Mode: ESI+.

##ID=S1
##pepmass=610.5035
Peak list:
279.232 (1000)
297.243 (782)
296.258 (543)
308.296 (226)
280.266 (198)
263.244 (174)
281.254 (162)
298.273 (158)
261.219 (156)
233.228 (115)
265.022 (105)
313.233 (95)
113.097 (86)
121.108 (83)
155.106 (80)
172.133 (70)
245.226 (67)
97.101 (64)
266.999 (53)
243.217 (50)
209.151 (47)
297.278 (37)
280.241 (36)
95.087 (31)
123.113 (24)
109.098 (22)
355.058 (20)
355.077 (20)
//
Tentative composition C36H68NO6+. Another ion of the same compound would help confirm this. Confidence 0.80. Retention time: 7.5 min.

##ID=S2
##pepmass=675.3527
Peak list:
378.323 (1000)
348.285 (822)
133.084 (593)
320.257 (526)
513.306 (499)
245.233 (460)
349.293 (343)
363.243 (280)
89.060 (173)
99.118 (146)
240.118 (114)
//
Small ions: 99.118 C7H15+, 89.060 C4H9O2+. Possible markers: 89.060 (polyethylene glycol unit). Retention time: 7.6 min.

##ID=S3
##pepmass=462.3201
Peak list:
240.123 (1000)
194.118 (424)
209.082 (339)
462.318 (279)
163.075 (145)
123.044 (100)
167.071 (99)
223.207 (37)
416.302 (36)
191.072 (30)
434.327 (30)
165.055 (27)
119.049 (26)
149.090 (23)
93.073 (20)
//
[M+H]+ of C27H43NO5, probably CCCCCC1CCC(C)CCCCC(=O)N(C)C(Cc2ccc(OCCO)cc2)C(=O)O1. Confidence 0.71. Retention time: 7.6 min.
Possible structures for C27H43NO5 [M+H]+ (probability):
- CCCCCC1CCC(C)CCCCC(=O)N(C)C(Cc2ccc(OCCO)cc2)C(=O)O1, p=0.71
- not listed, p=0.29

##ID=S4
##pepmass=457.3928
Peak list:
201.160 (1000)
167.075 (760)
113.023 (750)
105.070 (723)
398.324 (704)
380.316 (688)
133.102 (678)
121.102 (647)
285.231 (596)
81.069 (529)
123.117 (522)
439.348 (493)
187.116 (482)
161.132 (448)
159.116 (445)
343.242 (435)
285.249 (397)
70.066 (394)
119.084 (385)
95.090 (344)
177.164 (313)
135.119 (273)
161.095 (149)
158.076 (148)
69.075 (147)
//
Small ions: 133.102 C10H13+, 121.102 C9H13+, 70.066 C4H8N+. Possible markers: 70.066 (proline immonium). Retention time: 7.6 min.

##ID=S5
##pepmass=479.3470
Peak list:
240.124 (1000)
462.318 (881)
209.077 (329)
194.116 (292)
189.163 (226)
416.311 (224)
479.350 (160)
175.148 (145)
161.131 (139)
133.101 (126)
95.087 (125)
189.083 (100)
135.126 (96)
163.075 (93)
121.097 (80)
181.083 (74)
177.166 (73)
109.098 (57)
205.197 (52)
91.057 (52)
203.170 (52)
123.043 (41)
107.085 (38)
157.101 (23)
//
[M+NH4]+ of C27H43NO5; best candidate, uncertain: CCCCCC1CCC(C)CCCCC(=O)N(C)C(Cc2ccc(OCCO)cc2)C(=O)O1. Confidence 0.52. Retention time: 7.6 min.
Possible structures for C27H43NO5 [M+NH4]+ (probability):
- CCCCCC1CCC(C)CCCCC(=O)N(C)C(Cc2ccc(OCCO)cc2)C(=O)O1, p=0.52
- not listed, p=0.48

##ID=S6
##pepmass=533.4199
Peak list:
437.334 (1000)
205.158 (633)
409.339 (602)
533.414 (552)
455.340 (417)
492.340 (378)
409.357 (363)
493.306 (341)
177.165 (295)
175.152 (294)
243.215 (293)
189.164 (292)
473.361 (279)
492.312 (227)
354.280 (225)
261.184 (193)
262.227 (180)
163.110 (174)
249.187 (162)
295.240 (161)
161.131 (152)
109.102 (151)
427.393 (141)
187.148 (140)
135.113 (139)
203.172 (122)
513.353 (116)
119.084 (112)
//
Small ions: 109.102 C8H13+. Retention time: 7.6 min.

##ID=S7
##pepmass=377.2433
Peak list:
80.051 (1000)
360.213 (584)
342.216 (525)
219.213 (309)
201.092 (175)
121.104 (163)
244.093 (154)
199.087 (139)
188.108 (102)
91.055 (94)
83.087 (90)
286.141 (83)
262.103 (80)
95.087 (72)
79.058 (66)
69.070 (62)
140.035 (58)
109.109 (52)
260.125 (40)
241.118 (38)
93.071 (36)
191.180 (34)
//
Small ions: 91.055 C7H7+, 80.051 C5H6N+, 69.070 C5H9+. Retention time: 7.7 min.

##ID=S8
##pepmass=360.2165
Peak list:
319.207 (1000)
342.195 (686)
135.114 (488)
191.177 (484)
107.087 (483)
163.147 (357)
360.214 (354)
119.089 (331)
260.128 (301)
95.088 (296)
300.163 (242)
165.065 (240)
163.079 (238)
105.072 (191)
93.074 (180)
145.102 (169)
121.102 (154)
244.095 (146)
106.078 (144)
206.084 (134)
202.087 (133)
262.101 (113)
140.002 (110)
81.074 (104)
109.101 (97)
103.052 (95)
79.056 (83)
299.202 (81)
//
Small ions: 145.102 C11H13+, 121.102 C9H13+, 107.087 C8H11+. Retention time: 7.7 min.

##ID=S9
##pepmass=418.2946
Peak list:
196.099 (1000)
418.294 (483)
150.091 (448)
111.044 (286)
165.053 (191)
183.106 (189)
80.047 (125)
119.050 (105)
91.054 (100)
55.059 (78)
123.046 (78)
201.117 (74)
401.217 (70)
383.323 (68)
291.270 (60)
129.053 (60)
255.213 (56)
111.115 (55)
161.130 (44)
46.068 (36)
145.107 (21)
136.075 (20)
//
[M+H]+ of C25H39NO4, probably CCCCCC1CCC(C)CCCCC(=O)N(C)C(Cc2ccc(O)cc2)C(=O)O1. Confidence 0.73. Retention time: 7.7 min.
Possible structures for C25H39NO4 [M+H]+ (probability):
- CCCCCC1CCC(C)CCCCC(=O)N(C)C(Cc2ccc(O)cc2)C(=O)O1, p=0.73
- not listed, p=0.27

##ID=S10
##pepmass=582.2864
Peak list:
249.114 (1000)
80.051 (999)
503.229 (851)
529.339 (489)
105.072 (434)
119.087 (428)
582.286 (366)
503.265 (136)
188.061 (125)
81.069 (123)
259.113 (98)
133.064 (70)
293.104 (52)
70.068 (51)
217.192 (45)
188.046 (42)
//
Small ions: 119.087 C9H11+, 80.051 C5H6N+. Retention time: 7.7 min.

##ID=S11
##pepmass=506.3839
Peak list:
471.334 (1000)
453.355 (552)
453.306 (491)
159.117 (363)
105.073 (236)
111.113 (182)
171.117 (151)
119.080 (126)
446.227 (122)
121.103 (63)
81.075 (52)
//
Small ions: 121.103 C9H13+, 119.080 C4H11N2O2+. Retention time: 7.7 min.

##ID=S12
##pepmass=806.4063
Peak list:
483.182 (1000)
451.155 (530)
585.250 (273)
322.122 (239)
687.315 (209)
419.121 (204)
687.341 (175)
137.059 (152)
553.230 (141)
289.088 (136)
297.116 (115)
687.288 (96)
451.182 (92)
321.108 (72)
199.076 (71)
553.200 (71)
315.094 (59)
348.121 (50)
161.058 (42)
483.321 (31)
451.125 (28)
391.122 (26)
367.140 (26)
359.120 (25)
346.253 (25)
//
Tentative composition C45H60NO12+. Confidence 0.53. Retention time: 7.7 min.

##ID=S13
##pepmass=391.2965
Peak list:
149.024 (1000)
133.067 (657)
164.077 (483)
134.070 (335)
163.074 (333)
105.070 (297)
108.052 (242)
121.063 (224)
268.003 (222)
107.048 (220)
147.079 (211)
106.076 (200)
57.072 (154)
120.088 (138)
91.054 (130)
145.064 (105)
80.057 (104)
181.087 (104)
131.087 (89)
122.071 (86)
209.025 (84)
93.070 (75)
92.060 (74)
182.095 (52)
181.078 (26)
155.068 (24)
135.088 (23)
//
Small ions: 105.070 C8H9+, 93.070 C7H9+. Retention time: 7.7 min.

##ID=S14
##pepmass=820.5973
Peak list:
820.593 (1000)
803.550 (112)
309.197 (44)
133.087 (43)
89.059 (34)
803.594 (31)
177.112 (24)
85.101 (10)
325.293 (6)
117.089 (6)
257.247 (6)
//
Small ions: 89.059 C4H9O2+, 85.101 C6H13+. Possible markers: 89.059 (polyethylene glycol unit). Retention time: 7.8 min.

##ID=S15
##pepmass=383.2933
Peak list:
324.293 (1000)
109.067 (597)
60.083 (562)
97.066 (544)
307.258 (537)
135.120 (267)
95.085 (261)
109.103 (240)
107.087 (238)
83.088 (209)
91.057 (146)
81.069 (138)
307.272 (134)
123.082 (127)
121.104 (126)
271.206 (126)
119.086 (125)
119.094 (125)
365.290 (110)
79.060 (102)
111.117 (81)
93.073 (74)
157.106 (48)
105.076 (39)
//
Small ions: 111.117 C8H15+, 107.087 C8H11+. Retention time: 7.8 min.

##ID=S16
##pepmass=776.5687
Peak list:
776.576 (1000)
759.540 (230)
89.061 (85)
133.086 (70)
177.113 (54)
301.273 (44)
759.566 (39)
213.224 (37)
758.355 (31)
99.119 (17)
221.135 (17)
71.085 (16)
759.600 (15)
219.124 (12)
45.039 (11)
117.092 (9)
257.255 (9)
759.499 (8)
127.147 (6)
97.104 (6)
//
Tentative composition C38H82NO14+. Retention time: 7.8 min.

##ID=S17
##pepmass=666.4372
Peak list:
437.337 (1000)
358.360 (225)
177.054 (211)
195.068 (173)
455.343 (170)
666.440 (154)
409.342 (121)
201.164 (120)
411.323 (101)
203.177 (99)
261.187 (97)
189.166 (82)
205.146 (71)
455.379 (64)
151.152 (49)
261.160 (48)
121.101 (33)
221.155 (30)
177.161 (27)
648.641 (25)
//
Tentative composition C40H60NO7+. Confidence 0.81. Retention time: 7.9 min.

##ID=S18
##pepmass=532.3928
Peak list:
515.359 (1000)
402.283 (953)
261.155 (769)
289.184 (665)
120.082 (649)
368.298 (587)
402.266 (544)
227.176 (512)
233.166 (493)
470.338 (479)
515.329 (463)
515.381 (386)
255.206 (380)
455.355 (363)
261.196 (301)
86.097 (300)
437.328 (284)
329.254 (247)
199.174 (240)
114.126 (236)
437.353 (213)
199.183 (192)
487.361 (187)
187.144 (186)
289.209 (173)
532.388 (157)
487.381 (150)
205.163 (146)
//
Small ions: 120.082 C8H10N+, 86.097 C5H12N+. Possible markers: 120.082 (phenylalanine immonium), 86.097 (leucine or isoleucine immonium). Retention time: 7.9 min.

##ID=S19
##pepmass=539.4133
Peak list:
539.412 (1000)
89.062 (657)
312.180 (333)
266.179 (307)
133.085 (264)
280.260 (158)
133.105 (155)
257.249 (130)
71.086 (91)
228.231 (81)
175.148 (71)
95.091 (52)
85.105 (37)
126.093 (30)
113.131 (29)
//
Tentative composition C28H59O9+. Retention time: 8.0 min.

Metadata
Source given for the study: unidentified soil organisms
MS platform: TripleTOF 5600
Material: soil
Method: positive mode, TripleTOF 5600
Title: Nitrogen deposition soil samples
